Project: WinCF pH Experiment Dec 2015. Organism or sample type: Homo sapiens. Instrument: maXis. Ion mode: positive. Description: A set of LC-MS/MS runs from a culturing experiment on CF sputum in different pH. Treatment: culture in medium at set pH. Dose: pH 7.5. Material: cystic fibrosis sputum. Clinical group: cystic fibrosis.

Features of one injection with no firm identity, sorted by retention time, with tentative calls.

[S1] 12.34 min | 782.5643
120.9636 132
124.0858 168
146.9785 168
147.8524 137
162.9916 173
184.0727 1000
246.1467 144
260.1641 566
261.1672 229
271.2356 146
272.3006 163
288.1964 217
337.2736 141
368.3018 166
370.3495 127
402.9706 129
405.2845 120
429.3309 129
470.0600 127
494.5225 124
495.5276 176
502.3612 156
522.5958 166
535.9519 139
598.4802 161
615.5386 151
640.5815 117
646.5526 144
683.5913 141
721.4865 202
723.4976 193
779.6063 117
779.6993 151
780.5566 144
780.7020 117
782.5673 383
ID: Likely the lipid PC 36:4 (C44H80NO8P, [M+H]+).

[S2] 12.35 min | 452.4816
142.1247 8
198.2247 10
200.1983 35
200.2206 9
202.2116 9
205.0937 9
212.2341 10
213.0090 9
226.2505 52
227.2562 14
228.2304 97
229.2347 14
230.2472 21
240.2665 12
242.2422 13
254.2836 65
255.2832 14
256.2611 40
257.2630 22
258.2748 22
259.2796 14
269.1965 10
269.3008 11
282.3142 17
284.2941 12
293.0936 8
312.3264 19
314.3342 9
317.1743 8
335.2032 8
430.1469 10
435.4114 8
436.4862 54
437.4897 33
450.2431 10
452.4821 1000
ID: Ion formula probably C30H62NO+. This scan alone may not settle the call.
Fragment ions: 452.4821 C30H62NO+ (precursor) | 312.3264 C20H42NO+ | 284.2941 C18H38NO+ | 282.3142 C19H40N+ | 256.2611 C16H34NO+ | 254.2836 C17H36N+ | 240.2665 C16H34N+ | 230.2472 C14H32NO+ | 228.2304 C14H30NO+ | 226.2505 C15H32N+
Possible structures for C30H61NO [M+H]+ (probability): N-tetradecylhexadecanamide, CCCCCCCCCCCCCCCC(=O)NCCCCCCCCCCCCCC (0.13) | N-octadecyldodecanamide, CCCCCCCCCCCCCCCCCCNC(=O)CCCCCCCCCCC (0.05) | N-dodecyloctadecanamide, CCCCCCCCCCCCCCCCCC(=O)NCCCCCCCCCCCC (0.03) | none of these (0.79)

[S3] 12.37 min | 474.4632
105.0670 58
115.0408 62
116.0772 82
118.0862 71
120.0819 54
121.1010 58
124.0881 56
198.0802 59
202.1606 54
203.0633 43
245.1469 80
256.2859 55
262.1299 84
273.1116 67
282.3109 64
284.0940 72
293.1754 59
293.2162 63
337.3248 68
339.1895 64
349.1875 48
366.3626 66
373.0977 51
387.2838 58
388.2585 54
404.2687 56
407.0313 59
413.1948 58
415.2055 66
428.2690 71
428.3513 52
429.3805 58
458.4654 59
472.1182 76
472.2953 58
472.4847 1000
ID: Small ions: 121.1010 C9H13+, 118.0862 C5H12NO2+. No formula scored well. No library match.

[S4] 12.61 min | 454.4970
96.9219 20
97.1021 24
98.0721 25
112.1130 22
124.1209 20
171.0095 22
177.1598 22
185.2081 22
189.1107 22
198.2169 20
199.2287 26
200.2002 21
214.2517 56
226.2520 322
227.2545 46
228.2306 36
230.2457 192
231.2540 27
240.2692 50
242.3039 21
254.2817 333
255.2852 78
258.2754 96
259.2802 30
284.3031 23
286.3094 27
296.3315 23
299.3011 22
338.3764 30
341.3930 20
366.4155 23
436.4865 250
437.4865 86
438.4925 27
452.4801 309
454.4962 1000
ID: Ion formula probably C30H64NO+.
Fragment ions: 454.4962 C30H64NO+ (precursor) | 436.4865 C30H62N+ loss of H2O | 338.3764 C23H48N+ | 296.3315 C20H42N+ | 286.3094 C18H40NO+ | 254.2817 C17H36N+ | 240.2692 C16H34N+ | 230.2457 C14H32NO+ | 228.2306 C14H30NO+ | 226.2520 C15H32N+ | 214.2517 C14H32N+ | 200.2002 C12H26NO+
Possible structures for C30H63NO [M+H]+ (probability): N-hexadecyl-N-tetradecylhydroxylamine, CCCCCCCCCCCCCCCCN(O)CCCCCCCCCCCCCC (0.04) | 1-(tetradecylamino)hexadecan-2-ol, CCCCCCCCCCCCCCNCC(O)CCCCCCCCCCCCCC (0.03) | N,N-di(pentadecyl)hydroxylamine, CCCCCCCCCCCCCCCN(O)CCCCCCCCCCCCCCC (0.03) | none of these (0.90)

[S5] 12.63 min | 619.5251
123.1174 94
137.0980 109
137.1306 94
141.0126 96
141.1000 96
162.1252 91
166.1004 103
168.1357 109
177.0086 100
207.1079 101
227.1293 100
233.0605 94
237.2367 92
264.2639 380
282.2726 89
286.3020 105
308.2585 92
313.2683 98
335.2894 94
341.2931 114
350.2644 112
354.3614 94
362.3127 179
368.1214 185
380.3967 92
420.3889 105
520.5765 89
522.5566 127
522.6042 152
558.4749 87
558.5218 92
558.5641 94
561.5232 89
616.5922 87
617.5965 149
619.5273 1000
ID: Ion formula probably C39H71O5+. This scan alone may not settle the call.

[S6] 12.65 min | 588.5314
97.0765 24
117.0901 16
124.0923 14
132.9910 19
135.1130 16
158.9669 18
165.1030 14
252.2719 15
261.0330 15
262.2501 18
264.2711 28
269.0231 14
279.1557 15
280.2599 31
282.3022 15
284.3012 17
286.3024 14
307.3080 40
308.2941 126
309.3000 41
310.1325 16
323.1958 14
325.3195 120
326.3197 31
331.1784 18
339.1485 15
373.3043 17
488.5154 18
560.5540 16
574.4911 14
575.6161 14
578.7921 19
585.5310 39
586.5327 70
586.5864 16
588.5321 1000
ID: Ion formula probably C38H70NO3+.

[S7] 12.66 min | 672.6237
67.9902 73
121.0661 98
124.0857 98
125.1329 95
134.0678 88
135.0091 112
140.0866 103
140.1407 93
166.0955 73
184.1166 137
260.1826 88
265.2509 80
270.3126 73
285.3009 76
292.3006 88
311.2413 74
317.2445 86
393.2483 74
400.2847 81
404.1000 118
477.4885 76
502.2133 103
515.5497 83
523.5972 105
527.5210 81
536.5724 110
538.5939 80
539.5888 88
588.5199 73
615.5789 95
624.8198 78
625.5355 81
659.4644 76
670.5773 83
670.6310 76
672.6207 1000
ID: Ion formula C42H83NNaO3+; adduct and structure open. Another ion of the same compound would help confirm this.

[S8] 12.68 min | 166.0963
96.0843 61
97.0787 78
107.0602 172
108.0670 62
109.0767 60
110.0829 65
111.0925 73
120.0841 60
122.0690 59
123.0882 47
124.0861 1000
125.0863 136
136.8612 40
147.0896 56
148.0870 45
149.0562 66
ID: Likely formula C8H11N3O ([M+H]+, ion C8H12N3O+). This scan alone may not settle the call.
Fragment ions: 148.0870 C8H10N3+ loss of H2O | 124.0861 C6H10N3+ loss of C2H2O | 109.0767 C6H9N2+ loss of C2H3NO | 107.0602 C6H7N2+ loss of C2H5NO

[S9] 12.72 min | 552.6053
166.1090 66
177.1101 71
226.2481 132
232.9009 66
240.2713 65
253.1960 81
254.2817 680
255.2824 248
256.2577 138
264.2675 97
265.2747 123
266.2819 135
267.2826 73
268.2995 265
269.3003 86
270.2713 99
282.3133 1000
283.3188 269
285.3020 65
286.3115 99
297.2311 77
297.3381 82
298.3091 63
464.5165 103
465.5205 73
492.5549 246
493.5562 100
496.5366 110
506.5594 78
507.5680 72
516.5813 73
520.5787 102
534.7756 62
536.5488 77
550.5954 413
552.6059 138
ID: Ion formula probably C37H78NO+.
Fragment ions: 552.6059 C37H78NO+ (precursor) | 520.5787 C36H74N+ loss of CH4O | 464.5165 C32H66N+ loss of C5H12O | 298.3091 C19H40NO+ | 282.3133 C19H40N+ | 268.2995 C18H38N+ | 266.2819 C18H36N+ | 254.2817 C17H36N+

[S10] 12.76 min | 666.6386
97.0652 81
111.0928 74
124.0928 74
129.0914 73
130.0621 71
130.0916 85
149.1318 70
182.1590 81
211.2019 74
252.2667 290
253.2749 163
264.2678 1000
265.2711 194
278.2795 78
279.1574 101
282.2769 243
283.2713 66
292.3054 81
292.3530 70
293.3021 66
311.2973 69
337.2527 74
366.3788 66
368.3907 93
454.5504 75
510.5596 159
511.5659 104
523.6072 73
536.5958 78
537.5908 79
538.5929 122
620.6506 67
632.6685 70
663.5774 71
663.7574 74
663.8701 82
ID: Likely the lipid Cer 42:1;O3 (C42H83NO4, [M+H]+).
Fragment ions: 538.5929 C36H76NO+ | 510.5596 C34H72NO+ | 282.2769 C18H36NO+ | 264.2678 C18H34N+ | 252.2667 C17H34N+ | 149.1318 C11H17+ | 129.0914 C7H13O2+ | 97.0652 C6H9O+

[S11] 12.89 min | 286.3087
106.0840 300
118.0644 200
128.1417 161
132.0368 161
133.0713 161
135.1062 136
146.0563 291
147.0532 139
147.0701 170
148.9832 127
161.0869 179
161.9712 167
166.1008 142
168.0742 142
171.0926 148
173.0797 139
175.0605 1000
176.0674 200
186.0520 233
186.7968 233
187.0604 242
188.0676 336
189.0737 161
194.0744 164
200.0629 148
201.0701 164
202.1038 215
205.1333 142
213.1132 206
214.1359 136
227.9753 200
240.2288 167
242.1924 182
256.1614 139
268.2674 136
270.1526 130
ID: Ion formula probably C18H40NO+. Much of the strong signal is not assigned to this ion.

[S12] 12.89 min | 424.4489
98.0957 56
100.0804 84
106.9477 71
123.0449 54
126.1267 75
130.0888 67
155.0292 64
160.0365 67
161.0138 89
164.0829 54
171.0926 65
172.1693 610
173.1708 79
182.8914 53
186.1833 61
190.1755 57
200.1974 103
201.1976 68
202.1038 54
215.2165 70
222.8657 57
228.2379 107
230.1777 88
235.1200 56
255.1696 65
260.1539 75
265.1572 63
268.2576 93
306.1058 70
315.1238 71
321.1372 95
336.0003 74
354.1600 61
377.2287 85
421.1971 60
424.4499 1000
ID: Ion formula probably C28H58NO+. This scan alone may not settle the call.

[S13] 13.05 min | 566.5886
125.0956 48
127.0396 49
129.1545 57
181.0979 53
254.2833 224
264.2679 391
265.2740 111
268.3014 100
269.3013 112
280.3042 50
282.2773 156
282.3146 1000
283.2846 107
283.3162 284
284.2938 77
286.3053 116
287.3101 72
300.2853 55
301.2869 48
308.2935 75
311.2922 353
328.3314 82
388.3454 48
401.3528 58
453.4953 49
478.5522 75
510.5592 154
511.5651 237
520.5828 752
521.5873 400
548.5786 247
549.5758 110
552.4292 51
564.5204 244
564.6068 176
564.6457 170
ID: Losses from the precursor: H2O to 548.5786, CH2O2 to 520.5828. No formula scored well. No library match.

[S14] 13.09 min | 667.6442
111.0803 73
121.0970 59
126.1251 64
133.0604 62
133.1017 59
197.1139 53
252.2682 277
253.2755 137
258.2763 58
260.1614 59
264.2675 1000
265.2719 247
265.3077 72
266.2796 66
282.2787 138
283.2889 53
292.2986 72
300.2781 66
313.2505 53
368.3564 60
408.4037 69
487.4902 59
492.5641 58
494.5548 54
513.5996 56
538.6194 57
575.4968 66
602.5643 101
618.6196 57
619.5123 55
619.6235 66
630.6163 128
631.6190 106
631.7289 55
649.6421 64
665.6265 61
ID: Small ions: 133.1017 C10H13+. Tentative formulas, best first: C45H83N2O+ 0.12. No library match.

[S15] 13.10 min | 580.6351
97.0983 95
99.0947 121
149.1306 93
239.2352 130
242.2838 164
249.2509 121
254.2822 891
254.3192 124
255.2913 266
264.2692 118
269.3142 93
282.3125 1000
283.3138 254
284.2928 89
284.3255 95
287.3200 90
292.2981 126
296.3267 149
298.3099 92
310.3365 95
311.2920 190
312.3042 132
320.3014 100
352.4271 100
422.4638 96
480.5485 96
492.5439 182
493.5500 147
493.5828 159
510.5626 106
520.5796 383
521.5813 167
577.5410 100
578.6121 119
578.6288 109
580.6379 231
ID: Ion formula probably C39H82NO+.
Fragment ions: 580.6379 C39H82NO+ (precursor) | 520.5796 C36H74N+ loss of C3H8O | 510.5626 C34H72NO+ loss of C5H10 | 480.5485 C33H70N+ | 298.3099 C19H40NO+ | 284.2928 C18H38NO+ | 282.3125 C19H40N+ | 254.2822 C17H36N+ | 242.2838 C16H36N+ | 239.2352 C16H31O+

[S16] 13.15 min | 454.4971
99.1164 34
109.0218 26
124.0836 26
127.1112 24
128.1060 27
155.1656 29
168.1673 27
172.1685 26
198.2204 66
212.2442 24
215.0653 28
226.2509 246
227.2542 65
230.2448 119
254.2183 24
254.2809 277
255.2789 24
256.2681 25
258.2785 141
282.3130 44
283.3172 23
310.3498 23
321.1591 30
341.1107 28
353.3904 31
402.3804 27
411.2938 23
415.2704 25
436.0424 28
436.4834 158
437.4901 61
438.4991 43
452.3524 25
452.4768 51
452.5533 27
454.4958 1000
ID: Small ions: 99.1164 C7H15+. No formula scored well. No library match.
